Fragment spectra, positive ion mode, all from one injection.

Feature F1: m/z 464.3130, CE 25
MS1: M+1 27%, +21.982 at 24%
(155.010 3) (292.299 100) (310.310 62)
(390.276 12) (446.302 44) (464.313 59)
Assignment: Ion formula C23H47NO6P+; adduct and structure open. Retention time: 2.3 min.

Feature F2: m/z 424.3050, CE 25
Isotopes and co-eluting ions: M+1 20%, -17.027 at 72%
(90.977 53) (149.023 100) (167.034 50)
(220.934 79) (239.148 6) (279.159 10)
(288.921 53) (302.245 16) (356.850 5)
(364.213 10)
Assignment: Likely formula C24H38O5 ([M+NH4]+, ion C24H42NO5+). Much of the strong signal is not assigned to this ion. Retention time: 2.3 min.

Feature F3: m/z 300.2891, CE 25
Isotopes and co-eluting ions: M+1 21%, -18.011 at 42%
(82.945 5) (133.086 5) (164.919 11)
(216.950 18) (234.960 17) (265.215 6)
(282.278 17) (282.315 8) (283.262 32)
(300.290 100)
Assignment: Ion formula C18H38NO2+; adduct and structure open. Retention time: 2.5 min.

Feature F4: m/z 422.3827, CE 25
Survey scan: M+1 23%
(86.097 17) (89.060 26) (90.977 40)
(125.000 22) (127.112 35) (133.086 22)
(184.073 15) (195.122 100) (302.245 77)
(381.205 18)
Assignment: Ion formula probably C23H52NO5+. This spectrum alone may not be enough to confirm it. Confidence 0.59. Retention time: 2.3 min.
Peaks:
127.112 C8H15O+
195.122 C8H19O5+
Ranked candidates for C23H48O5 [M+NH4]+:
2-[2-[2-(2-pentadecoxyethoxy)ethoxy]ethoxy]ethanol, CCCCCCCCCCCCCCCOCCOCCOCCOCCO: 26%
none of these: 74%

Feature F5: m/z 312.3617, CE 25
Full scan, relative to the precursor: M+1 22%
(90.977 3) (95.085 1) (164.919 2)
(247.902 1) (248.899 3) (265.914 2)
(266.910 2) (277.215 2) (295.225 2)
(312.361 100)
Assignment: Low-mass fragments fit 95.085 C7H11+. Retention time: 2.5 min.

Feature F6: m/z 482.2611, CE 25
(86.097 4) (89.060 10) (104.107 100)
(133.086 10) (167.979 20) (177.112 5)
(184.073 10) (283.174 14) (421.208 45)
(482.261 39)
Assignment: Low-mass fragments fit 133.086 C6H13O3+, 104.107 C5H14NO+, 89.060 C4H9O2+. Often a marker: 104.107 (choline); isomers are possible. The spectrum may be mixed. Retention time: 2.3 min.

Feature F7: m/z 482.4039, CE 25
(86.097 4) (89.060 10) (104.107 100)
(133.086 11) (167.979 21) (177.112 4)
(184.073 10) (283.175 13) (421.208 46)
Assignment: Ion formula probably C25H56NO7+. Confidence 0.75. The spectrum may be mixed. Retention time: 2.3 min.
Peaks:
283.175 C12H27O7+

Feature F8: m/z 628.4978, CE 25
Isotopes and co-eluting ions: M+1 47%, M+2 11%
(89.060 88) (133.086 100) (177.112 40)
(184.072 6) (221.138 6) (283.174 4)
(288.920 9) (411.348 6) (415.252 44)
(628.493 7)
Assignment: [M+NH4]+ of C32H66O10; a weak lead is CCCCCCCCCCCCCCOCCOCCOCCOCCOCCOCCOCCOCCOCCO or something close to it. Confidence 0.63. Retention time: 2.5 min.
Peaks:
89.060 C4H9O2+
133.086 C6H13O3+
177.112 C8H17O4+
221.138 C10H21O5+
628.493 C32H70NO10+ precursor
Ranked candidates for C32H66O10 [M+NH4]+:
CCCCCCCCCCCCCCOCCOCCOCCOCCOCCOCCOCCOCCOCCO: 63%
none of these: 37%

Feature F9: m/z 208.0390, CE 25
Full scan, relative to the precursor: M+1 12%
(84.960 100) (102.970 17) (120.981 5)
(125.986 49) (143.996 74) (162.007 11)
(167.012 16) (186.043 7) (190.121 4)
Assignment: Probably not a sample metabolite as such: calcium adduct ion, CaC7H10N3O2+. Confidence 0.80. Retention time: 2.4 min.

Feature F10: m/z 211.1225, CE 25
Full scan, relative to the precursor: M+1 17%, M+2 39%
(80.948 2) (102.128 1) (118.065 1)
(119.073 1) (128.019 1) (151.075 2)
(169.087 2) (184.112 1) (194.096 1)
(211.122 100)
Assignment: Ion formula probably C14H15N2+. Retention time: 2.5 min.

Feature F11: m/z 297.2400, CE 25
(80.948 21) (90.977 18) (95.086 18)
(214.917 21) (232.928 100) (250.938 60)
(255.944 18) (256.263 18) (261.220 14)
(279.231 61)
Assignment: Mass differences fit H2O to 279.231. Low-mass fragments fit 95.086 C7H11+. The spectrum may be mixed. Retention time: 2.3 min.

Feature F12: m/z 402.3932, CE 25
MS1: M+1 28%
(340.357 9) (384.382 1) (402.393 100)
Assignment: Likely formula C24H51NO3 ([M+H]+, ion C24H52NO3+). Confidence 0.95. Retention time: 2.5 min.
Peaks:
340.357 C22H46NO+ (loss of C2H6O2)
402.393 C24H52NO3+ precursor
Ranked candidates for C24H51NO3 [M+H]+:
2-[2-(2-hydroxyethoxy)ethyl-octadecylamino]ethanol, CCCCCCCCCCCCCCCCCCN(CCO)CCOCCO: 49%
none of these: 51%

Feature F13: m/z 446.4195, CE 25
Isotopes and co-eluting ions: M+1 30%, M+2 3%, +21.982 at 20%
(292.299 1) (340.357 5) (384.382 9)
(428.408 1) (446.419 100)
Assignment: Likely formula C26H55NO4 ([M+H]+, ion C26H56NO4+). Retention time: 2.4 min.

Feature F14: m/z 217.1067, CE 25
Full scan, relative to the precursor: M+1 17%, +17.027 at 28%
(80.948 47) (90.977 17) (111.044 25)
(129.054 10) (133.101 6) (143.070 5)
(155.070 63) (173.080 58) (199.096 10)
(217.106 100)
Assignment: Likely formula C10H16O5 ([M+H]+, ion C10H17O5+). Confidence 0.79. Retention time: 2.5 min.
Peaks:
111.044 C6H7O2+
129.054 C6H9O3+ (loss of C4H8O2)
143.070 C7H11O3+ (loss of C3H6O2)
155.070 C8H11O3+ (loss of C2H6O2)
173.080 C8H13O4+ (loss of C2H4O)
199.096 C10H15O4+ (loss of H2O)
217.106 C10H17O5+ precursor
Ranked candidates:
Lactone G (AA-DEG), O=C1CCCCC(=O)OCCOCCO1 as [M+H]+: 29%
bis(2-hydroxyethyl) hexanedioate, O=C(CCCCC(=O)OCCO)OCCO as [M+H-H2O]+: 5%
none of these: 66%

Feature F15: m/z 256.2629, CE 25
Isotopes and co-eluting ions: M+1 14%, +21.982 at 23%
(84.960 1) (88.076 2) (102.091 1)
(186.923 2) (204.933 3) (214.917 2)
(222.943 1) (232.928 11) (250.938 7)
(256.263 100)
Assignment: Ion formula probably C16H34NO+. This spectrum alone may not be enough to confirm it. Retention time: 2.3 min.

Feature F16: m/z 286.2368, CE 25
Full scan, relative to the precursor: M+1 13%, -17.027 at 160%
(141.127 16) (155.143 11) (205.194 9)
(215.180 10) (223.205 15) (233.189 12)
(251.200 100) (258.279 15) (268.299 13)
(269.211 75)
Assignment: Likely formula C16H28O3 ([M+NH4]+, ion C16H32NO3+). Confidence 0.84. Retention time: 2.3 min.
Peaks:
141.127 C9H17O+
155.143 C10H19O+
205.194 C15H25+ (loss of CH7NO3)
215.180 C16H23+ (loss of H9NO3)
251.200 C16H27O2+ (loss of H2O + NH3)
269.211 C16H29O3+ (loss of NH3)

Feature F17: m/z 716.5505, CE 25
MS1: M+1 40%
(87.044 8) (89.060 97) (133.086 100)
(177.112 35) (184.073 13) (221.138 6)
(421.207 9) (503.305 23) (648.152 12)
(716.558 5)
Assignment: Likely formula C36H74O12 ([M+NH4]+, ion C36H78NO12+). Confidence 0.75. Retention time: 2.3 min.
Peaks:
87.044 C4H7O2+
89.060 C4H9O2+
133.086 C6H13O3+
177.112 C8H17O4+
184.073 C9H12O4+•
221.138 C10H21O5+
503.305 C22H47O12+
716.558 C36H78NO12+ precursor
Ranked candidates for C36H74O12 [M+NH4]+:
CCCCCCCCCCCCCCOCCOCCOCCOCCOCCOCCOCCOCCOCCOCCOCCO: 46%
none of these: 54%

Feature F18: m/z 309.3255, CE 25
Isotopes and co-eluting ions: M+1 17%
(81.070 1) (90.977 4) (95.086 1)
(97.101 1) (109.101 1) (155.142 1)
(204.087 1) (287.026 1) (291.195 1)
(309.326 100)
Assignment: Ion formula C20H41N2+; adduct and structure open. This ion alone may not settle the call. Retention time: 2.5 min.

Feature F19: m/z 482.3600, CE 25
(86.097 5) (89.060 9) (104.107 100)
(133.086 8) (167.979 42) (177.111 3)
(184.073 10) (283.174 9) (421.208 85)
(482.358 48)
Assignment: Probably LPC O-16:0, C24H52NO6P, as [M+H]+. The spectrum may be mixed. Retention time: 2.3 min.

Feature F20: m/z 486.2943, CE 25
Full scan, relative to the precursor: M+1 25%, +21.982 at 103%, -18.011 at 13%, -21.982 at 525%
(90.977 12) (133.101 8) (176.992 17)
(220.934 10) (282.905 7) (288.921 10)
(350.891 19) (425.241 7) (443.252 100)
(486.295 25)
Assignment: A weak lead: LPE O-18:2, C23H46NO6P, [M+Na]+. Confidence 0.57. Retention time: 2.4 min.
Peaks:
133.101 C10H13+
176.992 C3H7NaO5P+
443.252 C21H41NaO6P+ (loss of C2H5N)
486.295 C23H46NNaO6P+ precursor

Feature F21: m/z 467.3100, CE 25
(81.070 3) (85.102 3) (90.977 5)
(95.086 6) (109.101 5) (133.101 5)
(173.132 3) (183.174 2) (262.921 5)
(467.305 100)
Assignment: Tentative formulas, best first: C25H43N2O6+ 0.40. Low-mass fragments fit 173.132 C13H17+, 133.101 C10H13+, 109.101 C8H13+, 95.086 C7H11+, 85.102 C6H13+, 81.070 C6H9+. Retention time: 2.3 min.

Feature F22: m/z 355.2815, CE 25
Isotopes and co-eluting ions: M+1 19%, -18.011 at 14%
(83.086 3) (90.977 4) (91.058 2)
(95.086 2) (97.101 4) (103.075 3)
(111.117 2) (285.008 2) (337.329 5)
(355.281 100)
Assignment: Low-mass fragments fit 111.117 C8H15+, 103.075 C5H11O2+, 97.101 C7H13+, 95.086 C7H11+, 83.086 C6H11+. Retention time: 2.4 min.

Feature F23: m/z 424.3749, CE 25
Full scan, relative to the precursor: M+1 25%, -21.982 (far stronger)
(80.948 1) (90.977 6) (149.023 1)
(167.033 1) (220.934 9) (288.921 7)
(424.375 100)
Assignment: Ion formula C24H51NNaO3+; adduct and structure open. This ion alone may not settle the call. Retention time: 2.4 min.

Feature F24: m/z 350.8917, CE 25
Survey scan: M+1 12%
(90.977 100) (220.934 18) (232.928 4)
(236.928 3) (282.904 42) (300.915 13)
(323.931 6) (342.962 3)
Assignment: Likely inorganic or metal-containing ion. Confidence 0.80. Retention time: 2.5 min.

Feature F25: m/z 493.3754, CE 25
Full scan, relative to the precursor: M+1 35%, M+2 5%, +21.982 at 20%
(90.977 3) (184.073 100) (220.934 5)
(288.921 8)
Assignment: Ion formula probably C25H54N2O5P+. Confidence 0.56. Retention time: 2.3 min.
Peaks:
184.073 C5H15NO4P+
Ranked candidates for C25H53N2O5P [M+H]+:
CCCCCCCCCCCCCCCCCC(=O)NCCOP(=O)([O-])OCC[N+](C)(C)C: 16%
CCCCCCCCCCCCCC(=O)NC(CCCC)COP(=O)([O-])OCC[N+](C)(C)C: 6%
CCCCCCCCCC(=O)NC(CCCCCCCC)COP(=O)([O-])OCC[N+](C)(C)C (in silico): 4%
none of these: 74%

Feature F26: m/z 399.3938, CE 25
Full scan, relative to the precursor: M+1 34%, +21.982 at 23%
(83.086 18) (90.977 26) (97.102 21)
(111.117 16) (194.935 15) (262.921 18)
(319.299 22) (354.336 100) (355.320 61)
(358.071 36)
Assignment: Mass differences fit C2H7N to 354.336. Low-mass fragments fit 111.117 C8H15+, 97.102 C7H13+, 83.086 C6H11+. Retention time: 2.4 min.

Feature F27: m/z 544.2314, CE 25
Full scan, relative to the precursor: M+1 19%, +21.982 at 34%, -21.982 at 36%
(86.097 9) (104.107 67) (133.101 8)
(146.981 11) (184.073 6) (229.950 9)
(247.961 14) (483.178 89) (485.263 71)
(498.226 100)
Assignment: Low-mass fragments fit 133.101 C10H13+, 104.107 C5H14NO+, 86.097 C5H12N+. Often a marker: 104.107 (choline); isomers are possible. Retention time: 2.3 min.

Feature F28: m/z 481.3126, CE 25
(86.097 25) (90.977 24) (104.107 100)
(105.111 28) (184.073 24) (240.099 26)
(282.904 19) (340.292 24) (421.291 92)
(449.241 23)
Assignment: Low-mass fragments fit 104.107 C5H14NO+, 86.097 C5H12N+. Often a marker: 104.107 (choline); isomers are possible. The spectrum may be mixed. Retention time: 2.3 min.

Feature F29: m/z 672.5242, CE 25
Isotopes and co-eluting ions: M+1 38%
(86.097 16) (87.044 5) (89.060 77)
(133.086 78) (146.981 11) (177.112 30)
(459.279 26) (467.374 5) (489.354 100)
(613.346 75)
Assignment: Likely formula C34H70O11 ([M+NH4]+, ion C34H74NO11+). Confidence 0.85. Retention time: 2.4 min.
Peaks:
87.044 C4H7O2+
89.060 C4H9O2+
133.086 C6H13O3+
177.112 C8H17O4+
459.279 C20H43O11+
Ranked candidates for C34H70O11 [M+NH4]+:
CCCCCCCCCCCCCCOCCOCCOCCOCCOCCOCCOCCOCCOCCOCCO: 44%
none of these: 56%

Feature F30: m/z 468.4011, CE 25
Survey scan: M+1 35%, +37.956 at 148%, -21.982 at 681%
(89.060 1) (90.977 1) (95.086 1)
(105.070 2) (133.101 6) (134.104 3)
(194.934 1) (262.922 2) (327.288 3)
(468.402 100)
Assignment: Ion formula C26H55NNaO4+; adduct and structure open. This ion alone may not settle the call. Retention time: 2.4 min.

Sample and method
Organism or sample type: Homo sapiens
MS platform: ABI Sciex 6600 TripleTOF
Study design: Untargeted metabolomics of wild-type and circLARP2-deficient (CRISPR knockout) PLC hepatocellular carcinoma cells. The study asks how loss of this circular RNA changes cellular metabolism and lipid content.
Material: Cultured cells
Genotype: wild type
Strain: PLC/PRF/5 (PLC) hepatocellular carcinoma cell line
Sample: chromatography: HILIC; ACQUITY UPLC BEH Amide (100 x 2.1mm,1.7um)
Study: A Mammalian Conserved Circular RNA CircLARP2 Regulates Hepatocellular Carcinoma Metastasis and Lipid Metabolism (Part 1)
